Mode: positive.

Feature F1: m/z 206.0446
> 70 % at m/z 188.0341 [C10H6NO3+],206.0446 [C10H8NO4+ precursor].
30–70 % at m/z 115.9640.
10–30 % at m/z 116.0527,133.9747,156.9904.
≤ 10 % at m/z 73.0647,88.0215,93.0699,105.0699,119.0858,135.0439 [C8H7O2+],147.0803,147.1170,161.0960,164.0335 [C8H6NO3+],165.0538,165.0904,166.0497,184.0011,189.0376.
Call: Ion formula probably C10H8NO4+. Retention 493 s.

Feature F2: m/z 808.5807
> 70 % at m/z 146.9816 [C2H5NaO4P+].
30–70 % at m/z 86.0963 [C5H12N+].
10–30 % at m/z 603.5331,625.5150,749.5065 [C41H75NaO8P+],808.5804 [C44H84NNaO8P+ precursor].
≤ 10 % at m/z 67.0543 [C5H7+],69.0699 [C5H9+],69.9373,71.0730,81.0698 [C6H9+],83.0854 [C6H11+],95.0855 [C7H11+],97.1011 [C7H13+],109.1011 [C8H13+],121.1012 [C9H13+],135.1173,188.0080 [C4H8NNaO4P+],626.5186,750.5065 [C40H74NNaO8P+].
Call: Ion C44H84NNaO8P+, likely [M+Na]+ of C44H84NO8P; structure open. Retention 494 s.

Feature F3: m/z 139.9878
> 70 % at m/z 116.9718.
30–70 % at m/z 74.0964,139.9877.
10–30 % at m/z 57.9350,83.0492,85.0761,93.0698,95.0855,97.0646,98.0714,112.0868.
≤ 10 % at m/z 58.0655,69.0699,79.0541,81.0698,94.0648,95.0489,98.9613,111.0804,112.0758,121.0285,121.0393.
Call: No confident match or formula. Retention 495 s.

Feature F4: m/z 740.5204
> 70 % at m/z 306.2787 [C20H36NO+].
10–30 % at m/z 307.2818,337.2732 [C21H37O3+],599.5020 [C39H67O4+].
≤ 10 % at m/z 57.0702,67.0543 [C5H7+],69.0699,71.0855,81.0698 [C6H9+],83.0854 [C6H11+],95.0855 [C7H11+],109.1011 [C8H13+],120.9661,123.1167,313.2735 [C19H37O3+],433.2313,551.5036 [C35H67O4+].
Call: [M+H]+ of C41H74NO8P; a weak lead is LNAPE 18:2/N-18:2, CCCCCC=CCC=CCCCCCCCC(=O)NCCOP(=O)(O)OCC(O)COC(=O)CCCCCCCC=CCC=CCCCCC or something close to it. Retention 497 s.
Candidates for C41H74NO8P [M+H]+, with the chance of each: LNAPE 18:2/N-18:2, CCCCCC=CCC=CCCCCCCCC(=O)NCCOP(=O)(O)OCC(O)COC(=O)CCCCCCCC=CCC=CCCCCC, p=61%; none of these, p=39%

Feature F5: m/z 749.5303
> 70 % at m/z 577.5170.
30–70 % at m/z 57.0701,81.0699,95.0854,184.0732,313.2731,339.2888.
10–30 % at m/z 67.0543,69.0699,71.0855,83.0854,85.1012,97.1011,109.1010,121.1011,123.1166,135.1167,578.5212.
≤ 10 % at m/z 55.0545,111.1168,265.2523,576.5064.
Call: Small ions: 135.1167 C10H15+, 123.1166 C9H15+, 121.1011 C9H13+, 111.1168 C8H15+, 109.1010 C8H13+, 97.1011 C7H13+, 95.0854 C7H11+, 85.1012 C6H13+, 83.0854 C6H11+, 81.0699 C6H9+, 71.0855 C5H11+, 69.0699 C5H9+, 67.0543 C5H7+, 57.0701 C4H9+, 55.0545 C4H7+. Retention 498 s.

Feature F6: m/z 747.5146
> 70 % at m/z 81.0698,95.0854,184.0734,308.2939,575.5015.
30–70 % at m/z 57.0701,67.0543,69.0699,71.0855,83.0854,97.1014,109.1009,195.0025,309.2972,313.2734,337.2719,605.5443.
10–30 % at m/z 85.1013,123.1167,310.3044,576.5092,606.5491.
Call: Small ions: 123.1167 C9H15+, 109.1009 C8H13+, 97.1014 C7H13+, 95.0854 C7H11+, 85.1013 C6H13+, 83.0854 C6H11+, 81.0698 C6H9+, 71.0855 C5H11+, 69.0699 C5H9+, 67.0543 C5H7+, 57.0701 C4H9+. Retention 500 s.

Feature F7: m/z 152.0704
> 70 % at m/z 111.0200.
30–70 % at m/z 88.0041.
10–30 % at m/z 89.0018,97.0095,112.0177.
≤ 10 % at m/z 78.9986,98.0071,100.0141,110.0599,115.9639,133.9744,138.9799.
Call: Ion formula probably C8H10NO2+. Much of the strong signal is not assigned to this ion. Retention 502 s.

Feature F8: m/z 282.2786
> 70 % at m/z 282.2786 [C18H36NO+ precursor].
10–30 % at m/z 69.0700 [C5H9+],81.0697 [C6H9+],83.0854 [C6H11+],95.0855 [C7H11+],97.1011 [C7H13+],242.0760.
≤ 10 % at m/z 55.0545 [C4H7+],57.0701 [C4H9+],67.0542 [C5H7+],71.0855 [C5H11+],85.1010 [C6H13+],107.0851 [C8H11+],109.1010 [C8H13+],111.1169 [C8H15+],121.1009 [C9H13+],135.1166 [C10H15+],231.9001,236.8780,247.2416 [C18H31+],259.8943,265.2520 [C18H33O+].
Call: The ion is C18H36NO+. Retention 503 s.

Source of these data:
Acquired on: Q Exactive
Run type: standard
Extract: ethyl acetate
Method: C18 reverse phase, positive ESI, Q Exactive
Project: Chemical and Genetic Fungal Diversity
Tags: LCMS, ALTERNARIA
MassIVE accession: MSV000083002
